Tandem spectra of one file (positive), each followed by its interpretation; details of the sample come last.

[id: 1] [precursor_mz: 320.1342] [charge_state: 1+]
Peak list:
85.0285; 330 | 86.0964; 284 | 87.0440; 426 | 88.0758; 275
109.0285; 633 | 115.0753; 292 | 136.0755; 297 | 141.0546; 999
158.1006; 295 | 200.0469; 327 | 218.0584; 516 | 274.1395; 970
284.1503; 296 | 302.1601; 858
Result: The ion is C13H22NO8+. Class: Organooxygen compounds. This scan alone may not settle the call. Eluted at 29 s.
Peaks:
  m/z 200.0469 C12H8O3+•
  m/z 141.0546 C7H9O3+ (C6H13NO5 lost)
  m/z 115.0753 C6H11O2+
  m/z 109.0285 C6H5O2+
  m/z 87.0440 C4H7O2+
  m/z 85.0285 C4H5O2+

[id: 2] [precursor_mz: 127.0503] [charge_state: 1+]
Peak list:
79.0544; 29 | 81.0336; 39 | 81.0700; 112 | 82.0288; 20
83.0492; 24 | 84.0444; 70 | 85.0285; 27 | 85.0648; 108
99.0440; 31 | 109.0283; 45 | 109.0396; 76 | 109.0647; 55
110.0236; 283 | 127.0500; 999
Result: Likely formula C5H6N2O2 ([M+H]+, ion C5H7N2O2+). This scan alone may not settle the call. Eluted at 31 s.
Possible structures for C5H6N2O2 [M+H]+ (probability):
  Thymine, Cc1cnc(O)nc1O (25%)
  none of these (75%)
Peaks:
  m/z 127.0500 C5H7N2O2+ (precursor)
  m/z 110.0236 C5H4NO2+ (NH3 lost)
  m/z 109.0396 C5H5N2O+ (H2O lost)
  m/z 85.0285 C4H5O2+ (CH2N2 lost)
  m/z 84.0444 C4H6NO+ (HNCO lost)
  m/z 82.0288 C4H4NO+ (CH3NO lost)

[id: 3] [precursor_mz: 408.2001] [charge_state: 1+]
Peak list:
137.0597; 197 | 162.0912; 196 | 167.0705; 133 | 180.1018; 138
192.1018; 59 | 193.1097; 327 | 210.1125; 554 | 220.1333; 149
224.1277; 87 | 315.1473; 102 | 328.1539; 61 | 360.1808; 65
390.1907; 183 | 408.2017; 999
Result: Losses from the precursor: H2O to 390.1907. Tentative formulas, best first: C21H30NO7+, score 0.77. Top candidate: [M+H]+ of C21H29NO7. Assuming C21H30NO7+: peaks explained: 390.1907 C21H28NO6+, 360.1808 C20H26NO5+, 328.1539 C19H22NO4+, 224.1277 C12H18NO3+, 220.1333 C13H18NO2+, 210.1125 C11H16NO3+, 192.1018 C11H14NO2+, 180.1018 C10H14NO2+, 167.0705 C9H11O3+, 162.0912 C10H12NO+, 137.0597 C8H9O2+. Eluted at 34 s.

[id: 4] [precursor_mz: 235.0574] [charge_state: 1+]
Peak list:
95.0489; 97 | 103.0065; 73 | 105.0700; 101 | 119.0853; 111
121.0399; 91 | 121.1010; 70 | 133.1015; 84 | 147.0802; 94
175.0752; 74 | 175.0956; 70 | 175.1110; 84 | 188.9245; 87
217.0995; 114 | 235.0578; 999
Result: Best ion formula, uncertain: C10H12NaO5+. This ion alone may not settle the call. Eluted at 50 s.

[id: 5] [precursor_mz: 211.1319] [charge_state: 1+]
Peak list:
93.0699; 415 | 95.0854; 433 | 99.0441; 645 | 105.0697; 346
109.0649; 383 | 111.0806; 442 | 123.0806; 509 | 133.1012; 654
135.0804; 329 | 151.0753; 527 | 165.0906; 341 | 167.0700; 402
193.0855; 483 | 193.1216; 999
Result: Likely formula C12H18O3 ([M+H]+, ion C12H19O3+). Eluted at 62 s.
Peaks:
  m/z 193.1216 C12H17O2+ (H2O lost)
  m/z 167.0700 C9H11O3+ (C3H8 lost)
  m/z 165.0906 C10H13O2+ (C2H6O lost)
  m/z 151.0753 C9H11O2+ (C3H8O lost)
  m/z 135.0804 C9H11O+ (C3H8O2 lost)
  m/z 133.1012 C10H13+ (C2H6O3 lost)
  m/z 123.0806 C8H11O+ (C4H8O2 lost)
  m/z 111.0806 C7H11O+ (C5H8O2 lost)
  m/z 109.0649 C7H9O+ (C5H10O2 lost)
  m/z 105.0697 C8H9+ (C4H10O3 lost)
  m/z 99.0441 C5H7O2+ (C7H12O lost)
  m/z 95.0854 C7H11+ (C5H8O3 lost)
  m/z 93.0699 C7H9+ (C5H10O3 lost)

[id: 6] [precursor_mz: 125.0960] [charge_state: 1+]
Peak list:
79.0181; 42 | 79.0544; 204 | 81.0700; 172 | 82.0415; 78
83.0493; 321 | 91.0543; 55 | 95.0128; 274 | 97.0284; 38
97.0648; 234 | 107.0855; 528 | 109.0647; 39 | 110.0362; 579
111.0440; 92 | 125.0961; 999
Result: Likely formula C8H12O ([M+H]+, ion C8H13O+). Eluted at 116 s.
Possible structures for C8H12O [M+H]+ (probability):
  2,4-dimethylcyclohex-2-en-1-one, CC1=CC(C)CCC1=O (3%)
  3,4-dimethylcyclohex-2-en-1-one, CC1=CC(=O)CCC1C (3%)
  1-(5-methylcyclopenten-1-yl)ethanone, CC(=O)C1=CCCC1C (3%)
  2,3-Dimethyl-2-cyclohexen-1-one, CC1=C(C)C(=O)CCC1 (3%)
  none of these (88%)
Peaks:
  m/z 125.0961 C8H13O+ (precursor)
  m/z 109.0647 C7H9O+ (CH4 lost)
  m/z 107.0855 C8H11+ (H2O lost)
  m/z 97.0648 C6H9O+ (C2H4 lost)
  m/z 91.0543 C7H7+ (CH6O lost)
  m/z 83.0493 C5H7O+ (C3H6 lost)
  m/z 81.0700 C6H9+ (C2H4O lost)
  m/z 79.0544 C6H7+ (C2H6O lost)

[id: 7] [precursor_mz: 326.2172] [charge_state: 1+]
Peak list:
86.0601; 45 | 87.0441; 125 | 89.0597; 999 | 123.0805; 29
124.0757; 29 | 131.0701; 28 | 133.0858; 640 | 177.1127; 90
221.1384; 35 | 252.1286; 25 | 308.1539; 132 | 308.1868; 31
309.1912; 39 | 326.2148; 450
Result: Likely formula C14H28O7 ([M+NH4]+, ion C14H32NO7+). Eluted at 156 s.
Possible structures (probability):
  21-Crown-7, C1COCCOCCOCCOCCOCCOCCO1 as [M+NH4]+ (45%)
  C=COCCOCCOCCOCCOCCOCCO as [M+NH4]+ (12%)
  2-methyl-1,3,6,9,12,15,18-heptaoxacycloicosane, CC1OCCOCCOCCOCCOCCOCCO1 as [M+NH4]+ (7%)
  NCCOCCOCCOCCOCCOCCOCCO as [M+H]+ (3%)
  none of these (33%)
Peaks:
  m/z 326.2148 C14H32NO7+ (precursor)
  m/z 177.1127 C8H17O4+ (C6H15NO3 lost)
  m/z 133.0858 C6H13O3+ (C8H19NO4 lost)
  m/z 89.0597 C4H9O2+
  m/z 87.0441 C4H7O2+

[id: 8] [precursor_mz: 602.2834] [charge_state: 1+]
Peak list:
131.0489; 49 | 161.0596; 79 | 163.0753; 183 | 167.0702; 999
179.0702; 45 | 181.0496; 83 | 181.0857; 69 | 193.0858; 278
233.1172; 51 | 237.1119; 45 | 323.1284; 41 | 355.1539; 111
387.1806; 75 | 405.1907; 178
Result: Tentative formulas, best first: C32H41N3NaO7+, score 0.10. Eluted at 170 s.

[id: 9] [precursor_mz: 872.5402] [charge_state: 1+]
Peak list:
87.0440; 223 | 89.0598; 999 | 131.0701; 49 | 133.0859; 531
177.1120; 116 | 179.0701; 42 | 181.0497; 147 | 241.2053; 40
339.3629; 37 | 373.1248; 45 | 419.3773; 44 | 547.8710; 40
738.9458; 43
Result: [M+NH4]+ of C38H78O20, probably OCCOCCOCCOCCOCCOCCOCCOCCOCCOCCOCCOCCOCCOCCOCCOCCOCCOCCOCCO. Class: Organooxygen compounds. Eluted at 196 s.
Possible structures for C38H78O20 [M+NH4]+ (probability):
  OCCOCCOCCOCCOCCOCCOCCOCCOCCOCCOCCOCCOCCOCCOCCOCCOCCOCCOCCO (72%)
  none of these (28%)
Peaks:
  m/z 181.0497 C9H9O4+
  m/z 179.0701 C10H11O3+
  m/z 177.1120 C8H17O4+
  m/z 133.0859 C6H13O3+
  m/z 131.0701 C6H11O3+
  m/z 89.0598 C4H9O2+
  m/z 87.0440 C4H7O2+

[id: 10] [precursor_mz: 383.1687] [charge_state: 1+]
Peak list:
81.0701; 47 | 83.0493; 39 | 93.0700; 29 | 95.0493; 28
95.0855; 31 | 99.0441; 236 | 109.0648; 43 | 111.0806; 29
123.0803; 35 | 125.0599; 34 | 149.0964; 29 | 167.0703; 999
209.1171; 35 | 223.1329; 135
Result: Best ion formula, uncertain: C19H27O8+. The call may need more than this one scan. Eluted at 235 s.
Peaks:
  m/z 223.1329 C13H19O3+ (C6H8O5 lost)
  m/z 167.0703 C9H11O3+
  m/z 109.0648 C7H9O+
  m/z 99.0441 C5H7O2+
  m/z 81.0701 C6H9+

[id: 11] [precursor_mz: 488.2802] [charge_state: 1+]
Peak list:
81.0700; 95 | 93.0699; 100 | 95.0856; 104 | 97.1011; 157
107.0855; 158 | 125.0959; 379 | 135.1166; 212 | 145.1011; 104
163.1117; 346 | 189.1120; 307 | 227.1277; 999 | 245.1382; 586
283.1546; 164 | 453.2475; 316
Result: Fragments with one fitting formula: 163.1117 C11H15O+, 145.1011 C11H13+, 135.1166 C10H15+, 125.0959 C8H13O+, 107.0855 C8H11+, 97.1011 C7H13+, 95.0856 C7H11+, 93.0699 C7H9+, 81.0700 C6H9+. Eluted at 282 s.

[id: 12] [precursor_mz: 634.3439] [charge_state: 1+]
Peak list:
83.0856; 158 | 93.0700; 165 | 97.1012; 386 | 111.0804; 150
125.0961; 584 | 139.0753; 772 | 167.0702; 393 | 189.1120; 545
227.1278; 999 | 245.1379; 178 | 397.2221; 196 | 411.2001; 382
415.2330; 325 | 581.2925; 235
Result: Best ion formula, uncertain: C30H52NO13+. Eluted at 288 s.
Peaks:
  m/z 415.2330 C21H35O8+
  m/z 411.2001 C21H31O8+
  m/z 397.2221 C21H33O7+
  m/z 245.1379 C12H21O5+
  m/z 227.1278 C12H19O4+
  m/z 189.1120 C9H17O4+
  m/z 167.0702 C9H11O3+
  m/z 139.0753 C8H11O2+
  m/z 125.0961 C8H13O+
  m/z 111.0804 C7H11O+
  m/z 97.1012 C7H13+
  m/z 93.0700 C7H9+
  m/z 83.0856 C6H11+

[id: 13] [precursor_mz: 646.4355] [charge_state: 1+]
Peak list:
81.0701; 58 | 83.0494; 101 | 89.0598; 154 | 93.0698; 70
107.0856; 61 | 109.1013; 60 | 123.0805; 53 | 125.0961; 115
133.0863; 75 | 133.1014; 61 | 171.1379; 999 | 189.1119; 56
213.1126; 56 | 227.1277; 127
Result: Fragments with one fitting formula: 171.1379 C10H19O2+, 133.1014 C10H13+, 133.0863 C6H13O3+, 125.0961 C8H13O+, 123.0805 C8H11O+, 109.1013 C8H13+, 107.0856 C8H11+, 93.0698 C7H9+, 89.0598 C4H9O2+, 83.0494 C5H7O+, 81.0701 C6H9+. Tentative formulas, best first: C30H64NO13+, score 0.08. Eluted at 300 s.

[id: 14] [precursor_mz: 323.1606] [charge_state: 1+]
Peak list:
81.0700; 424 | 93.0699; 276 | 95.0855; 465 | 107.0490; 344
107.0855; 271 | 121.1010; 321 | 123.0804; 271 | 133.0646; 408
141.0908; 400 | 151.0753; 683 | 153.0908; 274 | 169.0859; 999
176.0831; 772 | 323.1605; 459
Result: Fragments with one fitting formula: 141.0908 C8H13O2+, 123.0804 C8H11O+, 121.1010 C9H13+, 107.0855 C8H11+, 107.0490 C7H7O+, 95.0855 C7H11+, 93.0699 C7H9+, 81.0700 C6H9+. Tentative formulas, best first: C16H23N2O5+, score 0.38; C14H28O6P+, score 0.09. Eluted at 318 s.

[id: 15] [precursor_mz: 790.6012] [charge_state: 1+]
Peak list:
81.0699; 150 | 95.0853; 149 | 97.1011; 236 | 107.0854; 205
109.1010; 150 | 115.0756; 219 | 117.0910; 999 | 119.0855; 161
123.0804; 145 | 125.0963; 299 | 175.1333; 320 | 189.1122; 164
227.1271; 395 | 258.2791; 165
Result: Fragments with one fitting formula: 125.0963 C8H13O+, 123.0804 C8H11O+, 119.0855 C9H11+, 117.0910 C6H13O2+, 115.0756 C6H11O2+, 109.1010 C8H13+, 107.0854 C8H11+, 97.1011 C7H13+, 95.0853 C7H11+, 81.0699 C6H9+. Eluted at 349 s.

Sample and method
Source given for the study: Homo sapiens
Acquired on: Q Exactive
Preparation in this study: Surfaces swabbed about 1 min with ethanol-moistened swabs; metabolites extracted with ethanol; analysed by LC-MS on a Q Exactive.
Material: surface swab
Extract: ethanol
Setting: house
Project: Homechem LCMS data
Repository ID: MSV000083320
